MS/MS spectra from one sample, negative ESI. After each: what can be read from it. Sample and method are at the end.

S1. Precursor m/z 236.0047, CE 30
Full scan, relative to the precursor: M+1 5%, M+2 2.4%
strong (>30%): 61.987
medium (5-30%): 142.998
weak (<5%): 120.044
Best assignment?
Tentative formulas, best first: C6H6NO9-, score 0.53; C7H10NO4S2-, score 0.47. Retention time: 6.1 min.

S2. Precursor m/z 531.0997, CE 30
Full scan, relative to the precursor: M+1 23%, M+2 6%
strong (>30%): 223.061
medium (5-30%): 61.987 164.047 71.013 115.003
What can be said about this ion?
Fragments with one fitting formula: 115.003 C4H3O4-, 71.013 C3H3O2-. Retention time: 6.1 min.

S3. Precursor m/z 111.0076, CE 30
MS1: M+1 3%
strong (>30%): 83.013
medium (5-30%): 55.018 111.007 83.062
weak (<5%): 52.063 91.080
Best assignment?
Precursor loses CO to 83.013. Fragments with one fitting formula: 55.018 C3H3O-. Retention time: 6.2 min.

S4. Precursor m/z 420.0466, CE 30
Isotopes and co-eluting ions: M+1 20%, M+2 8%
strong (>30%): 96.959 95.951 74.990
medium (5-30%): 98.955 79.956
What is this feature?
Likely 4-Methylthiobutyl glucosinolate, CSCCCCC(=NOS(=O)(=O)O)SC1OC(CO)C(O)C(O)C1O (C12H23NO9S3, [M-H]-). Class: Organooxygen compounds. Retention time: 6.1 min.
Structure candidates for C12H23NO9S3 [M-H]-, most likely first: 4-Methylthiobutyl glucosinolate, CSCCCCC(=NOS(=O)(=O)O)SC1OC(CO)C(O)C(O)C1O, p=84% | none of these, p=16%
Fragment ions: 74.990: C2H3OS- | 96.959: HO4S- hydrogen sulfate

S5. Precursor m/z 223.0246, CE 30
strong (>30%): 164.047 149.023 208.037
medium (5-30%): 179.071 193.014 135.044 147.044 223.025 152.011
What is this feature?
C10H7O6-; most likely C10H8O6 as [M-H]-. No structure assigned. Some main peaks are unassigned, so the spectrum may be mixed. The spectrum may be mixed. Retention time: 6.1 min.

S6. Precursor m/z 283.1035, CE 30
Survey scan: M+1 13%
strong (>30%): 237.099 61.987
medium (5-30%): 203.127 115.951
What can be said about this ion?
Ion formula C10H19O9-; adduct and structure open. A better scan would help confirm this. Retention time: 6.2 min.

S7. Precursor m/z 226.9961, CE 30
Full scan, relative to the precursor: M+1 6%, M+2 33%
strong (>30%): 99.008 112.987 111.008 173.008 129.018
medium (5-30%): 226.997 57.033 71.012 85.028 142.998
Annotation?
C6H8ClO7-; most likely C6H9ClO7 as [M-H]-. No structure assigned. Retention time: 6.1 min.
Structure candidates, most likely first: O=C1OC(C(O)CO)C2(O)OC12O as [M+Cl]-, p=8% | 5-[(1S)-1,2-dihydroxyethyl]-4-hydroperoxyoxolane-2,3-dione, O=C1OC(C(O)CO)C(OO)C1=O as [M+Cl]-, p=7% | 5-[(1S)-1,2-dihydroxyethyl]-3,3-dihydroxyoxolane-2,4-dione, O=C1OC(C(O)CO)C(=O)C1(O)O as [M+Cl]-, p=6% | O=C(O)C(O)C(O)C(Cl)C(O)C(=O)O as [M-H]- (in silico), p=4% | none of these, p=75%
Fragment ions: 57.033: C3H5O- loss of C3H3ClO6 | 71.012: C3H3O2- loss of C3H5ClO5 | 85.028: C4H5O2- loss of C2H3ClO5 | 99.008: C4H3O3- loss of C2H5ClO4 | 111.008: C5H3O3- loss of CH5ClO4 | 112.987: C4HO4- loss of C2H7ClO3 | 129.018: C5H5O4- loss of CH3ClO3 | 142.998: C5H3O5- loss of CH5ClO2 | 173.008: C6H5O6- loss of H3ClO | 226.997: precursor

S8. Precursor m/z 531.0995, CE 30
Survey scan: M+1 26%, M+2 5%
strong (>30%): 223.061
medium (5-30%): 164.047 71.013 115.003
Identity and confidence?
Fragments with one fitting formula: 115.003 C4H3O4-, 71.013 C3H3O2-. Tentative formulas, best first: C22H27O11S2-, score 0.50. Retention time: 6.1 min.

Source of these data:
Organism or sample type: Arabidopsis thaliana
MS platform: Thermo Q Exactive HF hybrid Orbitrap
Run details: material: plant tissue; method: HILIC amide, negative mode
Project: Arabidopsis Nit1 knockout metabolomics
Repository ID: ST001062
